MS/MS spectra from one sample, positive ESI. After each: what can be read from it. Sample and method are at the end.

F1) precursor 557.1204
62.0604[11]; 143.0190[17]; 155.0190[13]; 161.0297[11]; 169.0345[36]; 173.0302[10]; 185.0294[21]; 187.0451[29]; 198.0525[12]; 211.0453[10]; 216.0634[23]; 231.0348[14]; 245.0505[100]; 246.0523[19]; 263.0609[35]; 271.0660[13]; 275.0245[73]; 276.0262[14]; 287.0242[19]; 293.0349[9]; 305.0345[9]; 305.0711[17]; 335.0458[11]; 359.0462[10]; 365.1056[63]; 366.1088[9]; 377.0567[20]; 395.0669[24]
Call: Precursor loses C6H10O5 to 395.0669, C6H12O6 to 377.0567. By mass alone: 62.0604 C2H8NO+. No formula scored well. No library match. Retention time: 20 s.

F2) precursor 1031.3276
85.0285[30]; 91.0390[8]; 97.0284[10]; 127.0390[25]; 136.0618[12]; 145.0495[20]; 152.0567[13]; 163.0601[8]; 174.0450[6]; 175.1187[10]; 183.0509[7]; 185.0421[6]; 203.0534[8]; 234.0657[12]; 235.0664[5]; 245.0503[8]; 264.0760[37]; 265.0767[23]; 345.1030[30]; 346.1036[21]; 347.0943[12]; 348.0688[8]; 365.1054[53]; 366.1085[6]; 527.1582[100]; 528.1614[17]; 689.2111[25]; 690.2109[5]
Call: By mass alone: 91.0390 C3H7O3+, 85.0285 C4H5O2+. No formula scored well. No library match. Retention time: 20 s.

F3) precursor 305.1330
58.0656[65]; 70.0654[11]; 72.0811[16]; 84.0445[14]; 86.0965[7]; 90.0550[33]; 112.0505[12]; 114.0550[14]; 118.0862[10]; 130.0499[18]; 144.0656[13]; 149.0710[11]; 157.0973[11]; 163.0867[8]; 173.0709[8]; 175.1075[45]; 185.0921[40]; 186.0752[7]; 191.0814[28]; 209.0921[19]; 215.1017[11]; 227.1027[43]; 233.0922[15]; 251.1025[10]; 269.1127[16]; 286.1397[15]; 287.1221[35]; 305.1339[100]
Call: C12H21N2O7+; most likely C12H20N2O7 as [M+H]+. No structure assigned. This scan alone may not settle the call. Retention time: 22 s.
Peaks: 58.0656 C3H8N+ | 70.0654 C4H8N+ | 72.0811 C4H10N+ | 84.0445 C4H6NO+ | 86.0965 C5H12N+ | 90.0550 C3H8NO2+ | 114.0550 C5H8NO2+ | 118.0862 C5H12NO2+ | 130.0499 C5H8NO3+ | 144.0656 C6H10NO3+ | 149.0710 C8H9N2O+ | 157.0973 C7H13N2O2+ | 163.0867 C9H11N2O+ | 173.0709 C10H9N2O+ | 175.1075 C7H15N2O3+ | 185.0921 C8H13N2O3+ | 186.0752 C8H12NO4+ | 191.0814 C10H11N2O2+ | 209.0921 C10H13N2O3+ (loss of C2H8O4) | 215.1017 C9H15N2O4+ (loss of C3H6O3) | 227.1027 C10H15N2O4+ (loss of C2H6O3) | 233.0922 C12H13N2O3+ (loss of H8O4) | 251.1025 C12H15N2O4+ (loss of 3 H2O) | 269.1127 C12H17N2O5+ (loss of 2 H2O) | 287.1221 C12H19N2O6+ (loss of H2O) | 305.1339 C12H21N2O7+ precursor

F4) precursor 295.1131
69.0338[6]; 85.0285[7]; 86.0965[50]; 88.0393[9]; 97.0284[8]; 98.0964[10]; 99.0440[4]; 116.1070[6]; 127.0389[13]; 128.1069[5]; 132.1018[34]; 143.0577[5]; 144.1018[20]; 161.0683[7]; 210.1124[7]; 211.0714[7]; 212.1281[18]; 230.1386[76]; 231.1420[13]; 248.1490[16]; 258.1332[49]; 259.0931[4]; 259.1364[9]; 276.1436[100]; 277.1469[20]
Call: Composition C10H19N2O8+; not identified further. This scan alone may not settle the call. Much of the strong signal is not assigned to this ion. Retention time: 22 s.

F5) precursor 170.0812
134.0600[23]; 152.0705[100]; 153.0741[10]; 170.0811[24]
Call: Likely pyridoxine, Cc1ncc(CO)c(CO)c1O (C8H11NO3, [M+H]+). Retention time: 22 s.
Peaks: 134.0600 C8H8NO+ (loss of 2 H2O) | 152.0705 C8H10NO2+ (loss of H2O) | 170.0811 C8H12NO3+ precursor
Structure candidates for C8H11NO3 [M+H]+, most likely first: 71% pyridoxine, Cc1ncc(CO)c(CO)c1O | 6% 5,6-bis(hydroxymethyl)-2-methylpyridin-3-ol, Cc1nc(CO)c(CO)cc1O | 6% 3,5-bis(hydroxymethyl)-6-methyl-1H-pyridin-2-one, Cc1[nH]c(=O)c(CO)cc1CO | 17% something else

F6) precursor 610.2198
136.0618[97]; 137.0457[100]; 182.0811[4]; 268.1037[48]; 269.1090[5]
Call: No formula scored well. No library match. Retention time: 24 s.

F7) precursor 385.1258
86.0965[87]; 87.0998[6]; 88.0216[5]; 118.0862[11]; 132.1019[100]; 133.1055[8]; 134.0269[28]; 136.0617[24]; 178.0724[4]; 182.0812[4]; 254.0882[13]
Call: By mass alone: 118.0862 C5H12NO2+, 86.0965 C5H12N+. Possible markers: 86.0965 (leucine or isoleucine immonium). No formula scored well. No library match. Retention time: 24 s.

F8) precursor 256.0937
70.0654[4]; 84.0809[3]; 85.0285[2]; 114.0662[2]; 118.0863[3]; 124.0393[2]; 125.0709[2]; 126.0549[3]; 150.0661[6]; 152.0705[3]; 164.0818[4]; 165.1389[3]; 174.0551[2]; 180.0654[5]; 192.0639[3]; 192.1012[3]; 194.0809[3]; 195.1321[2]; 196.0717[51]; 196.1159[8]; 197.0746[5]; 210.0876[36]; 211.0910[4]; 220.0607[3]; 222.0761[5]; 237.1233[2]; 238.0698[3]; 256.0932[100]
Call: Precursor loses CH2O2 to 210.0876, C2H4O2 to 196.0717. By mass alone: 118.0863 C5H12NO2+, 84.0809 C5H10N+, 70.0654 C4H8N+. Candidate ion formulas, none certain: C10H14N3O5+ (63% of fragment height). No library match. Retention time: 25 s.

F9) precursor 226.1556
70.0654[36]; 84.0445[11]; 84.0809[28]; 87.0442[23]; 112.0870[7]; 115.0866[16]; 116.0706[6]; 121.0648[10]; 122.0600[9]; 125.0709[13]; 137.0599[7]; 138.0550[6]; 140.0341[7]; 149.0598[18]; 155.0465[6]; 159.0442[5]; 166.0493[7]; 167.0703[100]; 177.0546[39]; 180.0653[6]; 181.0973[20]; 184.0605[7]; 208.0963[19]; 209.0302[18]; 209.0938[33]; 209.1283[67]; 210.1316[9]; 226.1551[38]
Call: Composition C11H20N3O2+; not identified further. This scan alone may not settle the call. Retention time: 26 s.

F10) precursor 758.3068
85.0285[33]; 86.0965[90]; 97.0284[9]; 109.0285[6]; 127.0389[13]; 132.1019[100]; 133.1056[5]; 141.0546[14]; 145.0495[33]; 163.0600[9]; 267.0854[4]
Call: By mass alone: 86.0965 C5H12N+, 85.0285 C4H5O2+. Possible markers: 86.0965 (leucine or isoleucine immonium). No formula scored well. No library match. Retention time: 27 s.

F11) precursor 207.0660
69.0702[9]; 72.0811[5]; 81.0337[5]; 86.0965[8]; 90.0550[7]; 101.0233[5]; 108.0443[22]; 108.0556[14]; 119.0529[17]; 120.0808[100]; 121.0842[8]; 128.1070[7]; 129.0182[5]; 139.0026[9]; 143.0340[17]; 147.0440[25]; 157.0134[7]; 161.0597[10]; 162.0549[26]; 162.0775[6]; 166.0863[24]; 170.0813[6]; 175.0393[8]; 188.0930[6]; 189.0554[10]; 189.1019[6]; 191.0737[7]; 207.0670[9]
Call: Precursor loses H2O to 189.0554, CH2O2 to 161.0597, C2H4O2 to 147.0440. By mass alone: 90.0550 C3H8NO2+, 72.0811 C4H10N+, 69.0702 C5H9+. No formula scored well. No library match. Retention time: 31 s.

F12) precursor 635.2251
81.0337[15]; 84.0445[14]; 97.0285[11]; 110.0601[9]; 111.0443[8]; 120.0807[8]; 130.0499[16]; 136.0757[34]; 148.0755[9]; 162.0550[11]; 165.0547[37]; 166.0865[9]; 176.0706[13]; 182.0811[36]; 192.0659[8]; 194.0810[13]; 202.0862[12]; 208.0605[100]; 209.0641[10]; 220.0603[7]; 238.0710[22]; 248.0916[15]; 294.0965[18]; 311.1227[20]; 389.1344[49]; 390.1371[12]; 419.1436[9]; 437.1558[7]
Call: Precursor loses C12H20O10 to 311.1227. By mass alone: 130.0499 C5H8NO3+, 120.0807 C8H10N+, 111.0443 C6H7O2+, 84.0445 C4H6NO+. No formula scored well. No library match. Retention time: 33 s.

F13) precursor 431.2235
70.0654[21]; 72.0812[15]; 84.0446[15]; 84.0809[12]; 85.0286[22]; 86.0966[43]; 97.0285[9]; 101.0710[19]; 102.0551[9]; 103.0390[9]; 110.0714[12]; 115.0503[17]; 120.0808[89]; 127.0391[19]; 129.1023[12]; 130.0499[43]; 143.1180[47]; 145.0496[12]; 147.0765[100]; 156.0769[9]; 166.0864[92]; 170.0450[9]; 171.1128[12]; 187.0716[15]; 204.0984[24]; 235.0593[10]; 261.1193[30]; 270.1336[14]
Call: C17H31N6O7+; most likely C17H30N6O7 as [M+H]+. No structure assigned. Likely class: Polypeptides. This scan alone may not settle the call. Retention time: 34 s.
Peaks: 70.0654 C4H8N+ | 72.0812 C4H10N+ | 84.0446 C4H6NO+ | 84.0809 C5H10N+ | 85.0286 C4H5O2+ | 86.0966 C5H12N+ | 97.0285 C5H5O2+ | 101.0710 C4H9N2O+ | 102.0551 C4H8NO2+ | 103.0390 C4H7O3+ | 110.0714 C5H8N3+ | 115.0503 C4H7N2O2+ | 120.0808 C8H10N+ | 127.0391 C6H7O3+ | 129.1023 C6H13N2O+ | 130.0499 C5H8NO3+ | 143.1180 C7H15N2O+ | 145.0496 C6H9O4+ | 147.0765 C5H11N2O3+ | 156.0769 C6H10N3O2+ | 166.0864 C9H12NO2+ | 170.0450 C7H8NO4+ | 171.1128 C8H15N2O2+ | 204.0984 C7H14N3O4+ | 235.0593 C12H11O5+ | 261.1193 C9H17N4O5+
Structure candidates for C17H30N6O7 [M+H]+, most likely first: 7% CC(C)CC(NC(=O)C(N)CC(N)=O)C(=O)NC(CCC(N)=O)C(=O)NCC(=O)O | 4% CCC(C)C(NC(=O)C(N)CC(N)=O)C(=O)NC(CCC(N)=O)C(=O)NCC(=O)O (in silico) | 89% something else

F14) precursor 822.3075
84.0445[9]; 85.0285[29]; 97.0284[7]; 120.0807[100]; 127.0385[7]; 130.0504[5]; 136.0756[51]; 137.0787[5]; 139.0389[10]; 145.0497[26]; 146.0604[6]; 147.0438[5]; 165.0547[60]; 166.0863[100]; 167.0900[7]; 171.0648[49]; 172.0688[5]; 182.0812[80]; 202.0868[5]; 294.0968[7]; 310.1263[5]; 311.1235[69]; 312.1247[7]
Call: By mass alone: 120.0807 C8H10N+, 85.0285 C4H5O2+, 84.0445 C4H6NO+. Possible markers: 120.0807 (phenylalanine immonium). No formula scored well. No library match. Retention time: 34 s.

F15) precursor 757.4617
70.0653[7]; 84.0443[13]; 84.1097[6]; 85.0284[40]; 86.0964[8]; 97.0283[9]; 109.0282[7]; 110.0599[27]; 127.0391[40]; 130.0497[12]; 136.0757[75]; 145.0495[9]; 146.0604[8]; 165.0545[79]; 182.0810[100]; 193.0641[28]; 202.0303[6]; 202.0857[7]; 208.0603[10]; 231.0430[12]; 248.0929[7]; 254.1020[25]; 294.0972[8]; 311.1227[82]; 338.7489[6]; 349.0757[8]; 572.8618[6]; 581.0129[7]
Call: By mass alone: 130.0497 C5H8NO3+, 86.0964 C5H12N+, 85.0284 C4H5O2+, 84.0443 C4H6NO+, 70.0653 C4H8N+. No formula scored well. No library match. Retention time: 36 s.

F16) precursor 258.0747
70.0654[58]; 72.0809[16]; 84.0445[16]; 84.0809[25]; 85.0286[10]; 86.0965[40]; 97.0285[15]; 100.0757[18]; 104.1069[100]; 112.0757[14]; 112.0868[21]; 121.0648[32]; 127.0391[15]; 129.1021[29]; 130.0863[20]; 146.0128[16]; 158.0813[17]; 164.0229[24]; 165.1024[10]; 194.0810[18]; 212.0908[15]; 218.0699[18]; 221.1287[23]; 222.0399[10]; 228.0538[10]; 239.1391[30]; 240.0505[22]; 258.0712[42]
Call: Best ion formula, uncertain: C14H12NO4+. This spectrum alone may not be enough to confirm it. Retention time: 38 s.

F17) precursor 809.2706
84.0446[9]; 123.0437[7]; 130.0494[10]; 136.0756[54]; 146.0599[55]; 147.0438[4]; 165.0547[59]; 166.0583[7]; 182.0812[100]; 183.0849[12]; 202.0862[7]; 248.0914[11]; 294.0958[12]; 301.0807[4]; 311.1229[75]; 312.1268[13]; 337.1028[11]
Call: By mass alone: 130.0494 C5H8NO3+, 84.0446 C4H6NO+. No formula scored well. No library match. Retention time: 38 s.

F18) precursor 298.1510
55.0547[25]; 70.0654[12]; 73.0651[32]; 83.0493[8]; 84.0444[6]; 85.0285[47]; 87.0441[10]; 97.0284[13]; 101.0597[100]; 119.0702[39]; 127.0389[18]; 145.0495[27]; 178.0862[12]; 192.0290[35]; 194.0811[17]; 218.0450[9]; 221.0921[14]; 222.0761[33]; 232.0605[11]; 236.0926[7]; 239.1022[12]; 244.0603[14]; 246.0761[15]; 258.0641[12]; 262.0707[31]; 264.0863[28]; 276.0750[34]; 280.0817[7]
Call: By mass alone: 119.0702 C5H11O3+, 87.0441 C4H7O2+, 85.0285 C4H5O2+, 84.0444 C4H6NO+, 73.0651 C4H9O+, 70.0654 C4H8N+, 55.0547 C4H7+. No formula scored well. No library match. Retention time: 39 s.

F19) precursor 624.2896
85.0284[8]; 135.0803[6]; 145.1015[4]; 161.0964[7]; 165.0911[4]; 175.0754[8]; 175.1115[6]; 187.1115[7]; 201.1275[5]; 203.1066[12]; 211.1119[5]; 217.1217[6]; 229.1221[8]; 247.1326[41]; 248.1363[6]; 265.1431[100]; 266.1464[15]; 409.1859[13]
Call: Best ion formula, uncertain: C27H46NO15+. Retention time: 42 s.
Peaks: 85.0284 C4H5O2+ | 135.0803 C9H11O+ | 145.1015 C11H13+ | 161.0964 C11H13O+ | 165.0911 C10H13O2+ | 175.0754 C11H11O2+ | 175.1115 C12H15O+ | 187.1115 C13H15O+ | 201.1275 C14H17O+ | 203.1066 C13H15O2+ | 211.1119 C15H15O+ | 217.1217 C14H17O2+ | 229.1221 C15H17O2+ | 247.1326 C15H19O3+ | 265.1431 C15H21O4+

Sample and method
Sample origin: Mus musculus
MS platform: Q Exactive
Study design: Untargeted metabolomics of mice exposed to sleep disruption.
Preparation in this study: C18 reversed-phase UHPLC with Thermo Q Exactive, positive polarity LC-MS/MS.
Treatment: sleep disruption (group not specified)
Method: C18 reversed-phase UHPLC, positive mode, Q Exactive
Strain: C57BL/6N
Title: ONR MouseStudy
Accession: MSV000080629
